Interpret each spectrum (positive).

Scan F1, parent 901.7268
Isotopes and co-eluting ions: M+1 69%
901.7263:100[C57H98NaO6+ (precursor)] 623.5030:2 621.4854:8[C39H66NaO4+] 619.4690:2[C39H64NaO4+] 601.5201:1[C39H69O4+] 599.5026:5 597.4893:1[C39H65O4+] 263.2381:1[C18H31O+] 135.1173:1 133.1015:1[C10H13+] 123.1170:1 121.1013:1 109.1013:2[C8H13+] 107.0857:1[C8H11+] 97.1013:1[C7H13+] 95.0856:4[C7H11+] 93.0700:2[C7H9+] 91.0545:1[C7H7+] 83.0856:1[C6H11+] 81.0700:4[C6H9+] 79.0544:1[C6H7+]
Interpretation: Ion formula probably C57H98NaO6+. tR 582 s. CE 30.

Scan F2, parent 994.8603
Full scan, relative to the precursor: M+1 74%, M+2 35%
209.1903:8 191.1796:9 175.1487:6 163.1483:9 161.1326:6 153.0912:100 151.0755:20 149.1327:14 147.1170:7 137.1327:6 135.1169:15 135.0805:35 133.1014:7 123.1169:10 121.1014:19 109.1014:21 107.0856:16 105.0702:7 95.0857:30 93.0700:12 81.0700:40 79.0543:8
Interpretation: By mass alone: 163.1483 C12H19+, 161.1326 C12H17+, 153.0912 C9H13O2+, 151.0755 C9H11O2+, 149.1327 C11H17+, 147.1170 C11H15+, 137.1327 C10H17+, 135.0805 C9H11O+, 133.1014 C10H13+, 109.1014 C8H13+, 107.0856 C8H11+, 105.0702 C8H9+, 95.0857 C7H11+, 93.0700 C7H9+, 81.0700 C6H9+, 79.0543 C6H7+. tR 584 s. CE 30.

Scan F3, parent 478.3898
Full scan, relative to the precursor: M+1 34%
88.1122:100[C5H14N+]
Interpretation: Composition C29H52NO4+; not identified further. Likely class: Steroids and steroid derivatives. This scan alone may not settle the call. tR 585 s. CE 30.

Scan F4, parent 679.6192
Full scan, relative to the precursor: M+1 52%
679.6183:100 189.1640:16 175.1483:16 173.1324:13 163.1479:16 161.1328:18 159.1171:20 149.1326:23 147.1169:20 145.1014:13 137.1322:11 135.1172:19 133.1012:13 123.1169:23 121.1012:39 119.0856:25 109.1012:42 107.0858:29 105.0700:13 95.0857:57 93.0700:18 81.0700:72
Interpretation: Tentative formulas, best first: C50H79+ (100% of fragment height). The first would be C50H78 as [M+H]+. Assuming C50H79+: main product ions: 189.1640 C14H21+, 175.1483 C13H19+, 173.1324 C13H17+, 163.1479 C12H19+, 161.1328 C12H17+, 159.1171 C12H15+, 149.1326 C11H17+, 147.1169 C11H15+, 145.1014 C11H13+, 137.1322 C10H17+, 133.1012 C10H13+, 119.0856 C9H11+, 109.1012 C8H13+, 107.0858 C8H11+, 105.0700 C8H9+, 95.0857 C7H11+, 93.0700 C7H9+, 81.0700 C6H9+. tR 583 s. CE 30.

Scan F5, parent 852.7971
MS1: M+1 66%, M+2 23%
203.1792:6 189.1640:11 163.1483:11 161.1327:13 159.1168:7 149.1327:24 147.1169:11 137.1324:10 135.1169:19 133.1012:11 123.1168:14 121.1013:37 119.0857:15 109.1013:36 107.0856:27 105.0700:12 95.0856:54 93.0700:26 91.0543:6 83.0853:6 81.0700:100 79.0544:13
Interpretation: By mass alone: 163.1483 C12H19+, 161.1327 C12H17+, 159.1168 C12H15+, 149.1327 C11H17+, 147.1169 C11H15+, 137.1324 C10H17+, 133.1012 C10H13+, 119.0857 C9H11+, 109.1013 C8H13+, 107.0856 C8H11+, 105.0700 C8H9+, 95.0856 C7H11+, 93.0700 C7H9+, 91.0543 C7H7+, 83.0853 C6H11+, 81.0700 C6H9+, 79.0544 C6H7+. tR 592 s. CE 30.

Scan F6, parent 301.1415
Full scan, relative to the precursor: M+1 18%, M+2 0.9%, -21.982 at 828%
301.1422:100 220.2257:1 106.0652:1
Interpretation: Composition C16H22NaO4+; not identified further. This scan alone may not settle the call. tR 584 s. CE 30.

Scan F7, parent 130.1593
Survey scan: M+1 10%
130.1592:100[C8H20N+ (precursor)] 88.1122:50[C5H14N+ loss of C3H6] 74.0966:13[C4H12N+ loss of C4H8]
Interpretation: Composition C8H20N+; not identified further. tR 586 s. CE 30.

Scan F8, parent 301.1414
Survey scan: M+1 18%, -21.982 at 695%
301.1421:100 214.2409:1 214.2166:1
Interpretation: Ion formula probably C16H22NaO4+. This scan alone may not settle the call. tR 586 s. CE 30.

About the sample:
Species: Arabidopsis thaliana
Acquired on: Thermo Q Exactive HF hybrid Orbitrap
This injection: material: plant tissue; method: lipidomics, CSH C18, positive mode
Title: Arabidopsis Nit1 knockout metabolomics
